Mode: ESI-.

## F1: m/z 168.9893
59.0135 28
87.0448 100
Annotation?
Unknown. Observed at 15.4 min. CE 25.

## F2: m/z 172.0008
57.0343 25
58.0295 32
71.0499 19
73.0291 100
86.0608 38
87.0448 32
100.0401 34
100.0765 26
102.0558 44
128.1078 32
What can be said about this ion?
Unknown. Observed at 15.4 min. CE 25.

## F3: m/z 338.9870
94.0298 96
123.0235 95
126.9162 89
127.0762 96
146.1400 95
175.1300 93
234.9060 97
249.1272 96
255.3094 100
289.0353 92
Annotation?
Reads as inorganic or metal-containing ion. This scan alone may not settle the call. Observed at 15.4 min. CE 30.

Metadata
Species: Mus musculus
MS platform: Thermo Scientific Orbitrap Fusion
Preparation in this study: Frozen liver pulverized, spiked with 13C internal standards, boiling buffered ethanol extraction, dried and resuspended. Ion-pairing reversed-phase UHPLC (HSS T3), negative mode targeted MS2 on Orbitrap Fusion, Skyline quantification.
Run details: treatment: water (control); time: 2 days; method: glycerol-3-phosphate analysis with 13C3-G3P standard; genotype: Gpd2 knockout; material: liver
Data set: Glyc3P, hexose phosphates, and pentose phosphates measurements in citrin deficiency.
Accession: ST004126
